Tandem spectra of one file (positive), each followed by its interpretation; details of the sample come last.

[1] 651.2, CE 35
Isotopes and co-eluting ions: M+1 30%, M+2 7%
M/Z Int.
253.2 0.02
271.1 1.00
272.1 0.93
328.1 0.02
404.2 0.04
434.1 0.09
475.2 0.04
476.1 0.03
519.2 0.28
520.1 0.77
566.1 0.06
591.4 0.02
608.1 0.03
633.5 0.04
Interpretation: The ion is C29H31O17+. A better scan would help confirm this. Confidence 0.98. It comes off at 69.4 min.

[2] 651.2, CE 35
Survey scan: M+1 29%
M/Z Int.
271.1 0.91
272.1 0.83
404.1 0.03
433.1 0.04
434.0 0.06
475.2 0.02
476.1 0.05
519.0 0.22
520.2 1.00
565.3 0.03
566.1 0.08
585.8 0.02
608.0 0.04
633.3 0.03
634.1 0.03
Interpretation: The ion is C29H31O17+. A better scan would help confirm this. It comes off at 68.4 min.

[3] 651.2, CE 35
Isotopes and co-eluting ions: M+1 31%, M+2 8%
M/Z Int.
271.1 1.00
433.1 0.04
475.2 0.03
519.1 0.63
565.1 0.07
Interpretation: The ion is C29H31O17+. A better scan would help confirm this. Confidence 0.98. It comes off at 69.4 min.

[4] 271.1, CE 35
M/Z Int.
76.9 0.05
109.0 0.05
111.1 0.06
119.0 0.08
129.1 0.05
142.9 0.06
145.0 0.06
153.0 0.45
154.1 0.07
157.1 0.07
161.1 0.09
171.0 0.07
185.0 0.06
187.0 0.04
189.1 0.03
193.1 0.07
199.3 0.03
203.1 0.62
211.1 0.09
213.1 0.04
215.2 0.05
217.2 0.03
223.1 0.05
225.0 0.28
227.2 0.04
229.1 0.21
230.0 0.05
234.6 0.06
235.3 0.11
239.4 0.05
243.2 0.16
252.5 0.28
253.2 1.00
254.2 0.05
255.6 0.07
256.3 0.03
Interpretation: Best ion formula, uncertain: C15H11O5+. Possibly formed in the source. It comes off at 69.5 min.

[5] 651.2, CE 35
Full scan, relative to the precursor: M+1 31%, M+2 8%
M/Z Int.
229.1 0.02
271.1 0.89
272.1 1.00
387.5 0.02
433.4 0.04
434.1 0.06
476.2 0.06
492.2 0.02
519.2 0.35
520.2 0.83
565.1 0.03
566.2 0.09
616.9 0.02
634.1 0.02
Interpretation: The ion is C29H31O17+. A better scan would help confirm this. It comes off at 69.4 min.

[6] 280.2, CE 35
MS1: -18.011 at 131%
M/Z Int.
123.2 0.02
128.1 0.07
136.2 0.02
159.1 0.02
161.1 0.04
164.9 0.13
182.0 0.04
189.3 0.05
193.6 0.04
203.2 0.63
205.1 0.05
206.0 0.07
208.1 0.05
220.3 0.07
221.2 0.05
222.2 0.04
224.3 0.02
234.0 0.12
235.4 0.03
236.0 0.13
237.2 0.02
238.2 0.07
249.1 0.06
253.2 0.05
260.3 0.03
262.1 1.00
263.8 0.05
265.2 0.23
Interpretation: Best ion formula, uncertain: C17H30NO2+. This spectrum alone may not be enough to confirm it. It comes off at 69.1 min.

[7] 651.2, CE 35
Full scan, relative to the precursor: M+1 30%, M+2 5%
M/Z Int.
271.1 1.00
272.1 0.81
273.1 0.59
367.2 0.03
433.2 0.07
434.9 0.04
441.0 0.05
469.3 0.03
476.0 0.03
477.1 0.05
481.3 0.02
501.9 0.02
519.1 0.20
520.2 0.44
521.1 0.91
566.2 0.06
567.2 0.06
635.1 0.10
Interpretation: The ion is C29H31O17+. A better scan would help confirm this. It comes off at 69.9 min.

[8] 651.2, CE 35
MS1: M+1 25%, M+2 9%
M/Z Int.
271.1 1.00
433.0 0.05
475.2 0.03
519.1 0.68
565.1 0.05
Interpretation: The ion is C29H31O17+. A better scan would help confirm this. It comes off at 68.7 min.

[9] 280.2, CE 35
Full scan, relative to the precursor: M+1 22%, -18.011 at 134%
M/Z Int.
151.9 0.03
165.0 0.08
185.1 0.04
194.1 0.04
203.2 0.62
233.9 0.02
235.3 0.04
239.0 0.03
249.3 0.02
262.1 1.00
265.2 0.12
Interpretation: Best ion formula, uncertain: C17H30NO2+. This spectrum alone may not be enough to confirm it. It comes off at 69.2 min.

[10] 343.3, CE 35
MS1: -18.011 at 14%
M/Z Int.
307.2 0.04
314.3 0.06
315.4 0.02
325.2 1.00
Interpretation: Best ion formula, uncertain: C20H39O2S+. This spectrum alone may not be enough to confirm it. It comes off at 69.1 min.

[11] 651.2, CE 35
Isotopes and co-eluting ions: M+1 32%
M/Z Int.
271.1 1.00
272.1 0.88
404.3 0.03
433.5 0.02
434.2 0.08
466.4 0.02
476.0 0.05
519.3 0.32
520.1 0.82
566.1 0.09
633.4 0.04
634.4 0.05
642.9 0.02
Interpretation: The ion is C29H31O17+. A better scan would help confirm this. It comes off at 68.4 min.

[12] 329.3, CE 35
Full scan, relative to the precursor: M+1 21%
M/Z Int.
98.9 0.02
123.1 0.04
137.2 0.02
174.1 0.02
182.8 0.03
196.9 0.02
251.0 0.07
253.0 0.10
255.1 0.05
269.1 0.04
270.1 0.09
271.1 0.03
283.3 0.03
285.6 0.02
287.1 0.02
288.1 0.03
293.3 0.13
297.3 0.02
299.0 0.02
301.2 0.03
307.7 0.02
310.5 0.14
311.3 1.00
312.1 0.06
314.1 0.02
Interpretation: Best ion formula, uncertain: C18H37N2O3+. This spectrum alone may not be enough to confirm it. It comes off at 68.4 min.

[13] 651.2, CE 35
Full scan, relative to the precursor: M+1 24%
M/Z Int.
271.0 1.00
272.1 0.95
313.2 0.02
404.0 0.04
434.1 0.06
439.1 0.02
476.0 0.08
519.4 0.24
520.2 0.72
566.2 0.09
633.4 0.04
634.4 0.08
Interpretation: The ion is C29H31O17+. A better scan would help confirm this. It comes off at 69.3 min.

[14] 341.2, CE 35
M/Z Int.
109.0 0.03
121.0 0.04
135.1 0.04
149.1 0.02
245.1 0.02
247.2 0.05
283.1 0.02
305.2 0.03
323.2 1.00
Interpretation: Best ion formula, uncertain: C23H33O2+. This spectrum alone may not be enough to confirm it. It comes off at 69.4 min.

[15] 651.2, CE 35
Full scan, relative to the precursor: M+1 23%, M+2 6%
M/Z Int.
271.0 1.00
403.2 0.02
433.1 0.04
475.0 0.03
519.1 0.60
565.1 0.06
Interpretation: Best ion formula, uncertain: C29H31O17+. This spectrum alone may not be enough to confirm it. It comes off at 68.8 min.

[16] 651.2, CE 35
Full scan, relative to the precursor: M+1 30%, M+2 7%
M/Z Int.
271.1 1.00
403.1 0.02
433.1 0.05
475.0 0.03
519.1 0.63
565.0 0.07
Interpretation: The ion is C29H31O17+. A better scan would help confirm this. It comes off at 69.4 min.

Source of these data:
Listed for the study as a whole: Petroselinum crispum, blank sample
Instrument: LTQ-FT (Thermo Fisher Scientific)
Run details: treatment: greenhouse grown, 15N labeled; tissue: shoot; organism: Petroselinum crispum; cultivar: Paramount
Dataset: LC-MS analysis of parsley
